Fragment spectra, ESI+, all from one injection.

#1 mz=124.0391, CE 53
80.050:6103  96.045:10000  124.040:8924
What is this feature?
Assigned ions: 96.045 C5H6NO+, 80.050 C5H6N+. [M+H]+ of C6H5NO2; a weak lead is nicotinic acid, O=C(O)c1cccnc1 or something close to it. Class: Pyridines and derivatives. The spectrum may be mixed. Observed at 1595 s.
Structure candidates for C6H5NO2 [M+H]+, most likely first: nicotinic acid, O=C(O)c1cccnc1, p=0.38; Isonicotinic acid, O=C(O)c1ccncc1, p=0.10; other, p=0.52

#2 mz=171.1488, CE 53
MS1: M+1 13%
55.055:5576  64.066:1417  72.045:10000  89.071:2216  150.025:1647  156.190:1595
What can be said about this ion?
Fragment formulas: 72.045 C3H6NO+, 55.055 C4H7+. Tentatively 3-Cyclohexyl-1,1-dimethylurea, CN(C)C(=O)NC1CCCCC1 (C9H18N2O, [M+H]+). Observed at 1598 s.
Structure candidates for C9H18N2O [M+H]+, most likely first: 3-Cyclohexyl-1,1-dimethylurea, CN(C)C(=O)NC1CCCCC1, p=0.50; other, p=0.50

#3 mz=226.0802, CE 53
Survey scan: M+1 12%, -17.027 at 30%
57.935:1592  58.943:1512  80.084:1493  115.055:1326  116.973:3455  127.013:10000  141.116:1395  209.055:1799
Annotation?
The ion is C12H15ClNO+. The selected precursor is its M+2 isotope peak. Observed at 1598 s.

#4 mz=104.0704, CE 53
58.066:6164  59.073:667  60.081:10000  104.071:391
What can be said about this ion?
Ion C4H10NO2+, likely [M+H]+ of C4H9NO2; structure open. The spectrum may be mixed. Observed at 1598 s.

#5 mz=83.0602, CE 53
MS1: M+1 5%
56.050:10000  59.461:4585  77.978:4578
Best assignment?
Ion C4H7N2+, likely [M+H]+ of C4H6N2; structure open. A better scan would help confirm this. Observed at 1601 s.
Structure candidates for C4H6N2 [M+H]+, most likely first: Fomepizole, Cc1cn[nH]c1, p=0.34; 4-methylimidazole, Cc1cnc[nH]1, p=0.06; other, p=0.60

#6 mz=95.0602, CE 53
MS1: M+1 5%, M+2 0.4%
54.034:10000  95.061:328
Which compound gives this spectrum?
The ion is C5H7N2+. Observed at 1601 s.

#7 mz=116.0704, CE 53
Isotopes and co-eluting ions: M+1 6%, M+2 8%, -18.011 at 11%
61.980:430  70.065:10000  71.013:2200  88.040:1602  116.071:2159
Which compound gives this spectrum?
Main product ions: 88.040 C3H6NO2+, 71.013 C3H3O2+, 70.065 C4H8N+. Tentatively Proline, O=C(O)C1CCCN1 (C5H9NO2, [M+H]+). Class: Carboxylic acids and derivatives. Observed at 1601 s.
Structure candidates for C5H9NO2 [M+H]+, most likely first: Proline, O=C(O)C1CCCN1, p=0.59; other, p=0.41

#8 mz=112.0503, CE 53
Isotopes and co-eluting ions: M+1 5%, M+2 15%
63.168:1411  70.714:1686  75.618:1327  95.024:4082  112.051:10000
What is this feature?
The ion is C4H6N3O+. A better scan would help confirm this. Observed at 1602 s.

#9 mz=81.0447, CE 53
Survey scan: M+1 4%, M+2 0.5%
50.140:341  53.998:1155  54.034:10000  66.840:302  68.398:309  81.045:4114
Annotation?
Ion C4H5N2+, likely [M+H]+ of C4H4N2; structure open. Observed at 1604 s.
Structure candidates for C4H4N2 [M+H]+, most likely first: Pyrimidine, c1cncnc1, p=0.29; Pyridazine, c1ccnnc1, p=0.07; Pyrazine, c1cnccn1, p=0.07; other, p=0.57

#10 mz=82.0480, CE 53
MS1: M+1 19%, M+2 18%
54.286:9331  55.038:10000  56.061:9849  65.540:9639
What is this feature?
The ion is C4H5N2+. The selected precursor is its M+1 isotope peak. Observed at 1605 s.

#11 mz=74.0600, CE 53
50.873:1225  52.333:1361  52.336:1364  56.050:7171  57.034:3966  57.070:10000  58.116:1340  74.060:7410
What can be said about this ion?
Peaks explained: 57.034 C3H5O+, 56.050 C3H6N+. Ion C3H8NO+, likely [M+H]+ of C3H7NO; structure open. The spectrum may be mixed. Observed at 1605 s.

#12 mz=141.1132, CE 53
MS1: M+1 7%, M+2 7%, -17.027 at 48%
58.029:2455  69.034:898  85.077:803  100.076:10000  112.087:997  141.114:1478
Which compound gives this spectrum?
Assigned ions: 112.087 C5H10N3+, 85.077 C4H9N2+. Tentative composition C6H13N4+. Some main peaks are unassigned, so the spectrum may be mixed. Observed at 1605 s.

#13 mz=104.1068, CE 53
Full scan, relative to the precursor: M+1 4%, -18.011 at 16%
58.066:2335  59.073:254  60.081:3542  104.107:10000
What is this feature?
Main product ions: 60.081 C3H10N+, 58.066 C3H8N+. [M]+ of C5H14NO; a weak lead is Choline, C[N+](C)(C)CCO or something close to it. Class: Organonitrogen compounds. Observed at 1608 s.
Structure candidates for C5H14NO [M]+, most likely first: Choline, C[N+](C)(C)CCO, p=0.46; other, p=0.54

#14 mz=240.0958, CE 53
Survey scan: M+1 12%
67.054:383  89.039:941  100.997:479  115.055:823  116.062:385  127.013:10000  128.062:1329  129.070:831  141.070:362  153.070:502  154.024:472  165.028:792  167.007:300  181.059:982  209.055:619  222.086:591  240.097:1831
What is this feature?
The ion is C13H17ClNO+. The selected precursor is its M+2 isotope peak. Observed at 1608 s.

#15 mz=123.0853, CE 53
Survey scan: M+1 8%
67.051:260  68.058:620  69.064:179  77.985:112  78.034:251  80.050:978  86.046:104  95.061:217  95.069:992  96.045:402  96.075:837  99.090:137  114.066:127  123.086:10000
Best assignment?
Neutral losses: HCN to 96.075. Observed at 1608 s.

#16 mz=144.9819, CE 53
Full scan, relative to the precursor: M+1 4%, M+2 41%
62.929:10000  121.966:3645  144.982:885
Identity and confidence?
Likely inorganic or metal-containing ion. A better scan would help confirm this. Observed at 1608 s.

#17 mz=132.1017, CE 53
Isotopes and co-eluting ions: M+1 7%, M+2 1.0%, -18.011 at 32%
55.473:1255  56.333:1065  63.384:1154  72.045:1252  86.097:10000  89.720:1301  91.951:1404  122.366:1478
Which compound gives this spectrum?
Assigned ions: 86.097 C5H12N+, 72.045 C3H6NO+. Ion C6H14NO2+, likely [M+H]+ of C6H13NO2; structure open. Class: Carboxylic acids and derivatives. Observed at 1608 s.
Structure candidates for C6H13NO2 [M+H]+, most likely first: Isoleucine, CCC(C)C(N)C(=O)O, p=0.27; Leucine, CC(C)CC(N)C(=O)O, p=0.06; other, p=0.67

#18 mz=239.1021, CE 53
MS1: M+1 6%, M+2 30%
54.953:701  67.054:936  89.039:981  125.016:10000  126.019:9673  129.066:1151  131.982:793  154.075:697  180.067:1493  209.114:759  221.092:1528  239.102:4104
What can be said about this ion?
The ion is C13H17ClNO+. The selected precursor is its M+1 isotope peak. Observed at 1608 s.

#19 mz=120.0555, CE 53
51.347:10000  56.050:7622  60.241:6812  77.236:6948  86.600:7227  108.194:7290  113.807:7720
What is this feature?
Tentative composition C6H6N3+. A better scan would help confirm this. Some main peaks are unassigned, so the spectrum may be mixed. Observed at 1609 s.

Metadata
Sample origin: Rattus norvegicus
Acquired on: Thermo Q Exactive Orbitrap
This injection: time: 3 weeks treatment; dose: 15 mg/kg/day; treatment: fluoxetine; material: serum; health: control (group housed); chromatography: HILIC; SeQuant ZIC-HILIC (150 x 2.1mm,5um)
Study: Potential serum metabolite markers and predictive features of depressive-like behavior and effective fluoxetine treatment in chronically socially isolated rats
